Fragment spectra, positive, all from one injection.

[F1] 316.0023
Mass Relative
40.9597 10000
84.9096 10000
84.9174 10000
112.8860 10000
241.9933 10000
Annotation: Reads as inorganic or metal-containing ion. Confidence 0.65. The spectrum may be mixed. Retention time: 4.1 min.

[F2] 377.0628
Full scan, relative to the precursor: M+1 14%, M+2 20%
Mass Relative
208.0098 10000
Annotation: Candidate ion formulas, none certain: C13H17N2O9S+ (score 0.18, explains 81%). Retention time: 4.3 min.

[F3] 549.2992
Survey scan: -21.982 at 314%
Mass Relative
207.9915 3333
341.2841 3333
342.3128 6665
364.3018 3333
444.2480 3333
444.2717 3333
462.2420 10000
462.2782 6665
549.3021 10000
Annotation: Best ion formula, uncertain: C24H48NNaO9P+. The selected precursor is its M+1 isotope peak. Retention time: 3.9 min.

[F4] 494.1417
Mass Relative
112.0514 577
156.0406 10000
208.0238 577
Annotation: Candidate ion formulas, none certain: C24H25NNaO9+ (score 0.12, explains 100%); C19H29NO12P+ (score 0.10, explains 100%). Retention time: 4.4 min.

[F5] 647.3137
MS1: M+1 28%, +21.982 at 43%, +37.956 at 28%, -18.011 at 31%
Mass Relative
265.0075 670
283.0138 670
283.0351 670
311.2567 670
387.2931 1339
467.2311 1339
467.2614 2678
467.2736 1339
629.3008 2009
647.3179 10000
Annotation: Mass differences fit H2O to 629.3008. Candidate ion formulas, none certain: C28H47N4O13+ (score 0.17, explains 93%); C33H47N2O11+ (score 0.16, explains 100%). Retention time: 4.0 min.

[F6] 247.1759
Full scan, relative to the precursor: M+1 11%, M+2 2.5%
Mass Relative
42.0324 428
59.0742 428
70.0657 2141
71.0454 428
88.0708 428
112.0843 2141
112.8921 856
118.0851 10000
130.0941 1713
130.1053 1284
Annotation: By mass alone: 118.0851 C5H12NO2+, 70.0657 C4H8N+. Candidate ion formulas, none certain: C10H23N4O3+ (score 0.09, explains 47%). Retention time: 4.5 min.

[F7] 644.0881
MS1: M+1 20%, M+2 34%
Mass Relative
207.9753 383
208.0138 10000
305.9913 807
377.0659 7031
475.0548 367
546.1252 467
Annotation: Candidate ion formulas, none certain: C23H27NNaO17S+ (score 0.10, explains 94%). Retention time: 4.2 min.

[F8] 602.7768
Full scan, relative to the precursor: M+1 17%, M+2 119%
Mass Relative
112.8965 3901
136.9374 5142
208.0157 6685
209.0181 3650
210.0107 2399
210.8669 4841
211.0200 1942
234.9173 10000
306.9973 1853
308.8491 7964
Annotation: Reads as inorganic or metal-containing ion. Confidence 0.65. Retention time: 4.3 min.

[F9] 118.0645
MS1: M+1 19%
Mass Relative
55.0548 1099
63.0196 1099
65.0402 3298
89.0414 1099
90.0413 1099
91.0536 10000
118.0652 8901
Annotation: Ion formula C8H8N+; adduct and structure open. Likely class: Indoles and derivatives. This scan alone may not settle the call. Confidence 0.98. Retention time: 4.1 min.
Fragment ions: m/z 118.0652 precursor; m/z 91.0536 C7H7+

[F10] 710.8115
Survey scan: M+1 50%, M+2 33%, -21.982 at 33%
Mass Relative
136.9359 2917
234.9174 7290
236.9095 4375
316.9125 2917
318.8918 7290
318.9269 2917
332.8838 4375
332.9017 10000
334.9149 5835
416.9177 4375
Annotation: No annotation. Retention time: 4.3 min.

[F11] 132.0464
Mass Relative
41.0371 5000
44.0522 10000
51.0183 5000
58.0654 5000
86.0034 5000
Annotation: Best ion formula, uncertain: C5H10NOS+. Possibly formed in the source. Some main peaks are unassigned, so the spectrum may be mixed. The spectrum may be mixed. Retention time: 4.0 min.

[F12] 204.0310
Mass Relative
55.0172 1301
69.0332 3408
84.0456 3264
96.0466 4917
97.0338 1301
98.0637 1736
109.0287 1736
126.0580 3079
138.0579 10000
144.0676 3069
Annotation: By mass alone: 55.0172 C3H3O+. The spectrum may be mixed. Retention time: 4.1 min.

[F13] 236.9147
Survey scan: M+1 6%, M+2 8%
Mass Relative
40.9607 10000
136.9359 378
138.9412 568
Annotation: Reads as inorganic or metal-containing ion. Confidence 0.65. Retention time: 4.2 min.

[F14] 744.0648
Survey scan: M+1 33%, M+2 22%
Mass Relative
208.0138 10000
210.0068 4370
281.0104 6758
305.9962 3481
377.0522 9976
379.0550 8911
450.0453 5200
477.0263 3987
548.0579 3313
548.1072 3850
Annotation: Candidate ion formulas, none certain: C35H24NO14P2+ (score 0.32, explains 100%). Retention time: 4.3 min.

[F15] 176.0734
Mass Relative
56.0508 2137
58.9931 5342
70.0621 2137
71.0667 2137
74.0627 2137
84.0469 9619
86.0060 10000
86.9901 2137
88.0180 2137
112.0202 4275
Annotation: Best ion formula, uncertain: C7H14NO2S+. The call may need more than this one scan. Some main peaks are unassigned, so the spectrum may be mixed. The spectrum may be mixed. Retention time: 4.0 min.

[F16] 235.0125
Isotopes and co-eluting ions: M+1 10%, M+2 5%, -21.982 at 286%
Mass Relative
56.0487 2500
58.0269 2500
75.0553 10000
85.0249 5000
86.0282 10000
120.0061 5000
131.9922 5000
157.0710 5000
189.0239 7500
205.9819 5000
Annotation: By mass alone: 75.0553 C2H7N2O+, 56.0487 C3H6N+. Retention time: 3.9 min.

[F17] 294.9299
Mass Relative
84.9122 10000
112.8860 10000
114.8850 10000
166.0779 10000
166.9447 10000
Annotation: Reads as inorganic or metal-containing ion. Confidence 0.65. The spectrum may be mixed. Retention time: 4.1 min.

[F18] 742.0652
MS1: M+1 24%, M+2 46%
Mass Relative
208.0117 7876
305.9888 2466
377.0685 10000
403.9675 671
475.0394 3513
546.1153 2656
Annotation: Candidate ion formulas, none certain: C28H25NO21P+ (score 0.23, explains 100%). Retention time: 4.2 min.

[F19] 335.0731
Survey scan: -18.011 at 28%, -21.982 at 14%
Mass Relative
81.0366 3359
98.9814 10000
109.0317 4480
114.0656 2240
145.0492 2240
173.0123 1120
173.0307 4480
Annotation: Ion formula C9H20O11P+; adduct and structure open. This scan alone may not settle the call. Some main peaks are unassigned, so the spectrum may be mixed. Retention time: 4.0 min.

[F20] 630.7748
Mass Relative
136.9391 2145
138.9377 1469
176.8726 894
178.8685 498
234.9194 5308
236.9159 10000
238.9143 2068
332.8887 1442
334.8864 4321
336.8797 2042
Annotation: Reads as inorganic or metal-containing ion. Confidence 0.65. Retention time: 4.3 min.

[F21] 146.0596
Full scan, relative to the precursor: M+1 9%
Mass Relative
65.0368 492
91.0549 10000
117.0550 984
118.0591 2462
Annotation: Ion formula C9H8NO+; adduct and structure open. This scan alone may not settle the call. Confidence 0.93. Retention time: 4.1 min.
Fragment ions: m/z 91.0549 C7H7+

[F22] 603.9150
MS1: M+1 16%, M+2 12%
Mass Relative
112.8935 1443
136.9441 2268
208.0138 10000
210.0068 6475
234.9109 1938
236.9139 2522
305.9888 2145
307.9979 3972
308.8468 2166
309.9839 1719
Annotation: Reads as inorganic or metal-containing ion. Confidence 0.65. Retention time: 4.3 min.

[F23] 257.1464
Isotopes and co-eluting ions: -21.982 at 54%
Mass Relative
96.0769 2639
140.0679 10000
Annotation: Best ion formula, uncertain: C10H22N2NaO4+. Likely class: Carboxylic acids and derivatives. Confidence 0.83. Retention time: 4.4 min.
Fragment ions: m/z 140.0679 C5H11NNaO2+; m/z 96.0769 C4H11NNa+

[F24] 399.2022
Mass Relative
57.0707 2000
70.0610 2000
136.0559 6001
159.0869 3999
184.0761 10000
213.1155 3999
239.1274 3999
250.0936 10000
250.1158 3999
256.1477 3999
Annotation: By mass alone: 57.0707 C4H9+. The spectrum may be mixed. Retention time: 4.0 min.

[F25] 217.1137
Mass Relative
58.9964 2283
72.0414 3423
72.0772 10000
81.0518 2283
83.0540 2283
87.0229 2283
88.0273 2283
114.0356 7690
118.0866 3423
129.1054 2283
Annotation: Unknown. The spectrum may be mixed. Retention time: 4.0 min.

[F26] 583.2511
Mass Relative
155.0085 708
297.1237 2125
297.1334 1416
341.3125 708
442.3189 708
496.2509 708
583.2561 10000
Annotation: Best ion formula, uncertain: C31H36N4NaO6+. Confidence 0.55. Retention time: 3.9 min.
Fragment ions: m/z 583.2561 precursor; m/z 155.0085 C5H3N2O4+

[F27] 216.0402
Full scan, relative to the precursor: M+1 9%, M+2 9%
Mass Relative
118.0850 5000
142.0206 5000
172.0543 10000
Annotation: Best ion formula, uncertain: C10H11KNO2+. This ion alone may not settle the call. Some main peaks are unassigned, so the spectrum may be mixed. Retention time: 4.4 min.

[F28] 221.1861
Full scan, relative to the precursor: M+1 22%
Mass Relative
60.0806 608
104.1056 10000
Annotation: By mass alone: 104.1056 C5H14NO+, 60.0806 C3H10N+. Candidate ion formulas, none certain: C10H25N2O3+ (score 0.46, explains 74%). Retention time: 4.4 min.

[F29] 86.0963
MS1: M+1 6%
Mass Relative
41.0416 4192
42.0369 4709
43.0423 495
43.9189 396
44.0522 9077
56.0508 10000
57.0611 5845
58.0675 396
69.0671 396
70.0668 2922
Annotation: Best ion formula, uncertain: C5H12N+. Possibly formed in the source. Some main peaks are unassigned, so the spectrum may be mixed. Retention time: 4.4 min.

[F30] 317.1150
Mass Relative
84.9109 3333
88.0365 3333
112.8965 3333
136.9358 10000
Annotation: Ion formula C16H22KO4+; adduct and structure open. This ion alone may not settle the call. Some main peaks are unassigned, so the spectrum may be mixed. The spectrum may be mixed. Retention time: 4.1 min.

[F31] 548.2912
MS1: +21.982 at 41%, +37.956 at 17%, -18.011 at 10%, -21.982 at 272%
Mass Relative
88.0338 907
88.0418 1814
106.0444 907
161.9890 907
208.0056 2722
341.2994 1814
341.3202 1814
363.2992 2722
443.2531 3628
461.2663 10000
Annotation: Probably LPS 18:0, C24H48NO9P, as [M+Na]+. Confidence 0.71. Retention time: 3.9 min.
Fragment ions: m/z 363.2992 C20H44O3P+

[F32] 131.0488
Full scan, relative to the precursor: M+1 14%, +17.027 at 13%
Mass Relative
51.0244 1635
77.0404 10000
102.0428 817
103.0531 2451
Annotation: Ion formula C9H7O+; adduct and structure open. This scan alone may not settle the call. Some main peaks are unassigned, so the spectrum may be mixed. Retention time: 4.1 min.

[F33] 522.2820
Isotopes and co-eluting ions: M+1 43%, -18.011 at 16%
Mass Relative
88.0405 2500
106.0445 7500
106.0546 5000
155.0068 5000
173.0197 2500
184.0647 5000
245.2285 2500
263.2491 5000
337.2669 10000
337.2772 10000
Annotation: A weak lead: LPS 18:2, C24H44NO9P, [M+H]+. The call may need more than this one scan. Confidence 0.59. Retention time: 4.0 min.
Fragment ions: m/z 173.0197 C3H10O6P+; m/z 88.0405 C3H6NO2+

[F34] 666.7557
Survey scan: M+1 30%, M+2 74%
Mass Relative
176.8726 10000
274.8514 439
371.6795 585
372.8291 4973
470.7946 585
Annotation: Reads as inorganic or metal-containing ion. Confidence 0.80. Retention time: 4.4 min.

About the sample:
Sample origin: Homo sapiens
Acquired on: ABI Sciex 6600 TripleTOF
Sample: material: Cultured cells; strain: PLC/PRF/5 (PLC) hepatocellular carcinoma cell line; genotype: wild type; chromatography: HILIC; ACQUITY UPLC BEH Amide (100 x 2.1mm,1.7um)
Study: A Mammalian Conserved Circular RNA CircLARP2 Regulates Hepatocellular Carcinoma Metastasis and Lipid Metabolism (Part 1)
